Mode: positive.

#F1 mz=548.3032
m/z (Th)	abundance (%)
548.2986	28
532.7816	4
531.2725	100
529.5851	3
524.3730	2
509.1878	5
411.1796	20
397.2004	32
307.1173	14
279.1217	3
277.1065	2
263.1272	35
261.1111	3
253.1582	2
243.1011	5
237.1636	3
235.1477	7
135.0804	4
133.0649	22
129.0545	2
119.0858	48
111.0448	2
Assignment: C33H42NO6+; most likely C33H38O6 as [M+NH4]+. No structure assigned. Estimated probability 0.89. RT = 129 s.
Peak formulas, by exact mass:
m/z 548.2986 C33H42NO6+ precursor
m/z 531.2725 C33H39O6+ (NH3 lost)
m/z 411.1796 C24H27O6+
m/z 397.2004 C24H29O5+
m/z 307.1173 C16H19O6+
m/z 263.1272 C15H19O4+
m/z 243.1011 C15H15O3+
m/z 235.1477 C18H19+
m/z 133.0649 C9H9O+
m/z 119.0858 C9H11+

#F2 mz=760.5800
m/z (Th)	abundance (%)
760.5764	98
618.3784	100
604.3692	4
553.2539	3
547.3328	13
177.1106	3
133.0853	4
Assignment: Tentative composition C38H82NO13+. This scan alone may not settle the call. RT = 127 s

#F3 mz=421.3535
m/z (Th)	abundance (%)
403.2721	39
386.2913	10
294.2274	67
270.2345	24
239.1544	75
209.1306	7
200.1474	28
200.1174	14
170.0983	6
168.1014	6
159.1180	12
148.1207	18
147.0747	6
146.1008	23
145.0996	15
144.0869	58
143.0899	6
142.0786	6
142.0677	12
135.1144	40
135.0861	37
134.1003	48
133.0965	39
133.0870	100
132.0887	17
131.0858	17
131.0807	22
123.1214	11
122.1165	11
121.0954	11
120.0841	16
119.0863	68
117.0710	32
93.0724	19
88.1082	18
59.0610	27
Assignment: Tentative composition C23H49O6+. This scan alone may not settle the call. Some main peaks are unassigned, so the spectrum may be mixed. RT = 128 s

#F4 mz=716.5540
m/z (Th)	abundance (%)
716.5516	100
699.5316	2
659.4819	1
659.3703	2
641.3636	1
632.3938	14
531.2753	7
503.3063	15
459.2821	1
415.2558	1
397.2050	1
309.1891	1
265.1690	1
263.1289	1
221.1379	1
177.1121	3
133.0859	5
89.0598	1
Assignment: Tentative composition C36H78NO12+. This scan alone may not settle the call. RT = 130 s

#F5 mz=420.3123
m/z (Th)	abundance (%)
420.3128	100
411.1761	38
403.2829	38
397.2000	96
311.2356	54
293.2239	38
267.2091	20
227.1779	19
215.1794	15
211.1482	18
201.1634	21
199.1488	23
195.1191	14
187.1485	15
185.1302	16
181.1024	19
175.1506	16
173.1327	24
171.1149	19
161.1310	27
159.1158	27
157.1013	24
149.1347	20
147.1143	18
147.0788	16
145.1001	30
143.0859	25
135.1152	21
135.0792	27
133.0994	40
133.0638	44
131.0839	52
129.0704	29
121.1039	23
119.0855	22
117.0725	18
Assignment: Ion formula C25H42NO4+; adduct and structure open. RT = 126 s

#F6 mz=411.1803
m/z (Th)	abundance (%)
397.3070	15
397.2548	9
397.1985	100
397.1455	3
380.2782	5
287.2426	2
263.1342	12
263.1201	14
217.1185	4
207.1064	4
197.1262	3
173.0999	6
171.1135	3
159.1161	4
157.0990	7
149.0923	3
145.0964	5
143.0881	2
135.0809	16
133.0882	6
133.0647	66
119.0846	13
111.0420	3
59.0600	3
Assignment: Low-mass fragments fit 145.0964 C6H13N2O2+, 135.0809 C9H11O+. No confident formula. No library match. RT = 126 s

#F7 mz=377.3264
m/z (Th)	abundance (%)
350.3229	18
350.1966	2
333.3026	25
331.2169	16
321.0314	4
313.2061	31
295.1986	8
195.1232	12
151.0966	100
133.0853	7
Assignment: C21H45O5+; most likely C21H44O5 as [M+H]+. No structure assigned. This scan alone may not settle the call. Estimated probability 0.82. RT = 131 s.
Peak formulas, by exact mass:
m/z 195.1232 C8H19O5+
m/z 151.0966 C6H15O4+
Structure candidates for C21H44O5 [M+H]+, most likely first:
2-[2-[2-(2-tridecoxyethoxy)ethoxy]ethoxy]ethanol, CCCCCCCCCCCCCOCCOCCOCCOCCO: 36%
2-[2-[2-[2-(11-methyldodecoxy)ethoxy]ethoxy]ethoxy]ethanol, CC(C)CCCCCCCCCCOCCOCCOCCOCCO: 5%
something else: 59%

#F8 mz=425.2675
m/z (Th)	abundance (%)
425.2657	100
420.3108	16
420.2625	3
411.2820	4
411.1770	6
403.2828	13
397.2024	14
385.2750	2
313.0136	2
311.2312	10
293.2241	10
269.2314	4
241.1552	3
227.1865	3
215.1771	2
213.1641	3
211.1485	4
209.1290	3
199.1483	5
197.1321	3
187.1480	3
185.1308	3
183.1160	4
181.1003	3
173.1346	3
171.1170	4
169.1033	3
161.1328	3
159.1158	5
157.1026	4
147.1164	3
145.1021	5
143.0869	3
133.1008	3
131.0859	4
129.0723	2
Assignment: Ion formula C25H38NaO4+; adduct and structure open. Another ion of the same compound would help confirm this. RT = 126 s

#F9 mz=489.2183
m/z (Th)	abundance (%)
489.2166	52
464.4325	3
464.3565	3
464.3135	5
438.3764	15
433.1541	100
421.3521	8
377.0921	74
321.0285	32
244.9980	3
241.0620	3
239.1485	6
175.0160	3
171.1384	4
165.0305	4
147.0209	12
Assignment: Tentative composition C23H39O7P2+. Another ion of the same compound would help confirm this. Estimated probability 0.54. RT = 129 s.
Peak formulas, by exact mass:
m/z 489.2166 C23H39O7P2+ precursor
m/z 433.1541 C19H31O7P2+ (C4H8 lost)
m/z 377.0921 C15H23O7P2+
m/z 321.0285 C11H15O7P2+
m/z 165.0305 C5H10O4P+
m/z 147.0209 C5H8O3P+

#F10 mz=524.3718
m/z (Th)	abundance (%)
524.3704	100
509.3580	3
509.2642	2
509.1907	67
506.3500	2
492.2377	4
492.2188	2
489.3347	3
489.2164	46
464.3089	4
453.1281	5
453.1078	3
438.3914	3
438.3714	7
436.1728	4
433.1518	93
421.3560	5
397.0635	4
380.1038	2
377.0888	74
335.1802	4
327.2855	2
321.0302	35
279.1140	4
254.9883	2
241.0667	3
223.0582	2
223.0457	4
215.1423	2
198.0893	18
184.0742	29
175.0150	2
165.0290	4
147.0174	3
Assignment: Tentative composition C26H55NO7P+. Some main peaks are unassigned, so the spectrum may be mixed. RT = 129 s

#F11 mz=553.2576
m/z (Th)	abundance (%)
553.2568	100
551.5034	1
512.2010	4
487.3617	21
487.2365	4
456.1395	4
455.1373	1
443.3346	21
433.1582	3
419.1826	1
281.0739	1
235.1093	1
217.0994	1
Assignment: Tentative composition C33H38NaO6+. Another ion of the same compound would help confirm this. RT = 127 s

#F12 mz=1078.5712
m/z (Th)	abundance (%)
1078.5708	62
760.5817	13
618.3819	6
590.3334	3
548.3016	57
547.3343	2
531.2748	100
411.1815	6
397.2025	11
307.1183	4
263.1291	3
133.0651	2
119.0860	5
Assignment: Tentative composition C66H80NO12+. Another ion of the same compound would help confirm this. Some main peaks are unassigned, so the spectrum may be mixed. RT = 128 s

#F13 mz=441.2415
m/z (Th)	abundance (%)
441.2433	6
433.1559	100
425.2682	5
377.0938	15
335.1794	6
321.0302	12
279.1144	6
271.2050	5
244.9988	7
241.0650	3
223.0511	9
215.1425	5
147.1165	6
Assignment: Tentative composition C25H38KO4+. Another ion of the same compound would help confirm this. Some main peaks are unassigned, so the spectrum may be mixed. RT = 126 s

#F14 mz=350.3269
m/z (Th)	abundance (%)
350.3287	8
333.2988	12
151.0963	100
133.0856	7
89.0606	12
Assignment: Tentatively 2-[2-(2-tridecoxyethoxy)ethoxy]ethanol, CCCCCCCCCCCCCOCCOCCOCCO or a related isomer (C19H40O4, [M+NH4]+). Estimated probability 0.51. RT = 131 s.
Peak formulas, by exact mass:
m/z 350.3287 C19H44NO4+ precursor
m/z 333.2988 C19H41O4+ (NH3 lost)
m/z 151.0963 C6H15O4+
Structure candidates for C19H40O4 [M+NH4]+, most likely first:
2-[2-(2-tridecoxyethoxy)ethoxy]ethanol, CCCCCCCCCCCCCOCCOCCOCCO: 51%
something else: 49%

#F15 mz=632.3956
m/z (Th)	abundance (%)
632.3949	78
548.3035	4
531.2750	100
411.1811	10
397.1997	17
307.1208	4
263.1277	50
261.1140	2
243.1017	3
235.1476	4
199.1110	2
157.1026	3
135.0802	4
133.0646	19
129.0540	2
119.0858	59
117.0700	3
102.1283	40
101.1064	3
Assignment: Low-mass fragments fit 119.0858 C9H11+, 102.1283 C6H16N+. Tentative formulas, best first: C39H54NO6+ 0.20. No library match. RT = 130 s

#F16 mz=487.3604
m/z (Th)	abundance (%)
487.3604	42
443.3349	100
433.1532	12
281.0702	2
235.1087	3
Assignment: Tentatively CCCCCCCCCCCCCOCCOCCOCCOCCOCCOCCO or a related isomer (C25H52O7, [M+Na]+). Estimated probability 0.56. RT = 127 s.
Structure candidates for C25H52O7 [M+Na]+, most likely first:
CCCCCCCCCCCCCOCCOCCOCCOCCOCCOCCO: 56%
something else: 44%

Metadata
Organism: Mus musculus
Sample metadata: material: retinal tissue; genotype: Abca1/Abcg1 double knockout, cone specific; time: 1 year old
Data set: Metabolomics Workbench ST000682 - GNPS - Retinal tissue knockout to study efflux of cholesterol (AGCA1/G1 double KO - TY and LysM cre) - part II
Tags: Metabolomics Workbench, ST000682, MS analysis
MassIVE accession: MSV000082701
